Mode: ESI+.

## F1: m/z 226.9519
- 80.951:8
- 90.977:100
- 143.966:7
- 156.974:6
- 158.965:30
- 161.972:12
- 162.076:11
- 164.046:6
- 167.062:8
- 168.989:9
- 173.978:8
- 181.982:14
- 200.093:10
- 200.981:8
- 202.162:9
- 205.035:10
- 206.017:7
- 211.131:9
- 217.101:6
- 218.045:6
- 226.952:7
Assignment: Probably not a sample metabolite as such: salt cluster ion, C3H3O6Na4+. A better scan would help confirm this. It comes off at 14.5 min.

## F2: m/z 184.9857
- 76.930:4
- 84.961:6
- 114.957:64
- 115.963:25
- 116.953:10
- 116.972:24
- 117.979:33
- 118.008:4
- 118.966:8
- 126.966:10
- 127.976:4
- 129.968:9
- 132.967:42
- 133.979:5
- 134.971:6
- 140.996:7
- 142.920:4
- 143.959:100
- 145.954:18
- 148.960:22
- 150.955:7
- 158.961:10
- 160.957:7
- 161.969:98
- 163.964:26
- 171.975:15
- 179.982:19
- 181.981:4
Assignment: Reads as inorganic or metal-containing ion. It comes off at 14.7 min.

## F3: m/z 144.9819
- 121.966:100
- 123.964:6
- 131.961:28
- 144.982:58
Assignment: Reads as inorganic or metal-containing ion. It comes off at 14.6 min.

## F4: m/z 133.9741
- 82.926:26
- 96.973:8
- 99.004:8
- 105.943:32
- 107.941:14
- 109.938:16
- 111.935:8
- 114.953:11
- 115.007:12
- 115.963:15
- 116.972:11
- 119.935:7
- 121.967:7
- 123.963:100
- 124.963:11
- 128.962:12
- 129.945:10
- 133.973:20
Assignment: Reads as inorganic or metal-containing ion. It comes off at 14.7 min.

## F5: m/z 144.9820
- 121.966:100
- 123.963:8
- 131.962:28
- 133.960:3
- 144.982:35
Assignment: Reads as inorganic or metal-containing ion. It comes off at 14.2 min.

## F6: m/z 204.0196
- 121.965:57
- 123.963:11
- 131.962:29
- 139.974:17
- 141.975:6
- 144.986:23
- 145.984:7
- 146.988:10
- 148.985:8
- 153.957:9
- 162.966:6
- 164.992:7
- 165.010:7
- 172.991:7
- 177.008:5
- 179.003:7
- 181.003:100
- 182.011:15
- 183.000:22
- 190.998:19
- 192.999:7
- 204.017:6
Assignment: Probably not a sample metabolite as such: iron adduct ion, FeC5H12N2O3+. It comes off at 14.6 min.

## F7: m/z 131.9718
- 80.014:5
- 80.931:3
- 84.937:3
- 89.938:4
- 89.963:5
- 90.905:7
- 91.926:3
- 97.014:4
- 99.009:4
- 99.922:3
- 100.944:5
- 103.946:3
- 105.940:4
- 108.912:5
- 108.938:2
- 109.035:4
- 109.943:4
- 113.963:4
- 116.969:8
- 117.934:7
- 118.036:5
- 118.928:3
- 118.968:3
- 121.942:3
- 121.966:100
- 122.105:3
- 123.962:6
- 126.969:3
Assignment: Reads as inorganic or metal-containing ion. It comes off at 14.7 min.

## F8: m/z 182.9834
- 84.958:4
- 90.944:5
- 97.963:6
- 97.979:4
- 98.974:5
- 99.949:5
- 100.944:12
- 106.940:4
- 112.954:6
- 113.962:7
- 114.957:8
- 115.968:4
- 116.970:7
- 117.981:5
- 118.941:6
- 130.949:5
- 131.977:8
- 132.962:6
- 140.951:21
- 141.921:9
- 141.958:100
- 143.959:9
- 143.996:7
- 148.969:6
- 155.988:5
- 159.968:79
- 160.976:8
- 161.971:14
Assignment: Reads as inorganic or metal-containing ion. A better scan would help confirm this. It comes off at 14.7 min.

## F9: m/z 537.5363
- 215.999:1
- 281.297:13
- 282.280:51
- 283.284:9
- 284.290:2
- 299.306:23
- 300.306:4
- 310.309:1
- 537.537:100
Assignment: Likely formula C34H68N2O2 ([M+H]+, ion C34H69N2O2+). A better scan would help confirm this. It comes off at 14.3 min.
Possible structures for C34H68N2O2 [M+H]+ (probability): N-[2-(hexadecanoylamino)ethyl]hexadecanamide, CCCCCCCCCCCCCCCC(=O)NCCNC(=O)CCCCCCCCCCCCCCC 45% | none of these 55%
Peak formulas, by exact mass: m/z 537.537 C34H69N2O2+ (precursor) | m/z 299.306 C18H39N2O+ | m/z 282.280 C18H36NO+

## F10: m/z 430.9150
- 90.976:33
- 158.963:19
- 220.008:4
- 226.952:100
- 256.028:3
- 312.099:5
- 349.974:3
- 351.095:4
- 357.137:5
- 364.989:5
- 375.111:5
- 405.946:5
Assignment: Reads as inorganic or metal-containing ion. It comes off at 14.6 min.

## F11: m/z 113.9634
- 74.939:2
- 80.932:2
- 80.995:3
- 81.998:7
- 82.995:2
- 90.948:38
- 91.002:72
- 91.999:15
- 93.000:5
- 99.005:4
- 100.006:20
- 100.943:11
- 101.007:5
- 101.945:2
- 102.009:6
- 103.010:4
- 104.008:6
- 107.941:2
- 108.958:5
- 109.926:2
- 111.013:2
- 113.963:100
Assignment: Probably not a sample metabolite as such: iron adduct ion, FeC2H4NO+. A better scan would help confirm this. It comes off at 14.7 min.

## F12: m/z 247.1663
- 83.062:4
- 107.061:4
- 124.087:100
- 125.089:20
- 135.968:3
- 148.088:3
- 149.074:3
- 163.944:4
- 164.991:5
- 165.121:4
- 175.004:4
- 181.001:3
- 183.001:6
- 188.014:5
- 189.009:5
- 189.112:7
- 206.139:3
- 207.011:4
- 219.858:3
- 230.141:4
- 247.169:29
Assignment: Composition C12H19N6+; not identified further. A better scan would help confirm this. It comes off at 14.6 min.
Peak formulas, by exact mass: m/z 189.112 C10H13N4+ (C2H6N2 lost) | m/z 124.087 C6H10N3+

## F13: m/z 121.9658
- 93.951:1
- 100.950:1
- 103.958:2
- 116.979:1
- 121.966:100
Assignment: Reads as inorganic or metal-containing ion. A better scan would help confirm this. It comes off at 14.2 min.

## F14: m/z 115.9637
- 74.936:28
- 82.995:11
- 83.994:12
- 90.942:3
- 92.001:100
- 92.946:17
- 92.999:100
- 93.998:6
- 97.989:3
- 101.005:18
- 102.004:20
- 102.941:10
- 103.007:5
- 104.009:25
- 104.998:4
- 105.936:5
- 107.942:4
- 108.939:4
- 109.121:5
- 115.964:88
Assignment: Reads as inorganic or metal-containing ion. A better scan would help confirm this. It comes off at 14.7 min.

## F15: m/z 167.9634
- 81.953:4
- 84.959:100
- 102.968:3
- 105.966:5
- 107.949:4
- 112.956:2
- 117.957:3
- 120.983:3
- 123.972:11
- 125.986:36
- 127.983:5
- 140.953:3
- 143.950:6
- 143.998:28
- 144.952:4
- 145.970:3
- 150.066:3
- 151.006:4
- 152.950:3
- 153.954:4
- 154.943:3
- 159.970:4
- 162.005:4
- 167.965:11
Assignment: Reads as inorganic or metal-containing ion. It comes off at 14.7 min.

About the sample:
Organism: Citrus medica
MS platform: maXis 4G
Run details: extract: ethanol; material: leaf; strain: Citron
Project: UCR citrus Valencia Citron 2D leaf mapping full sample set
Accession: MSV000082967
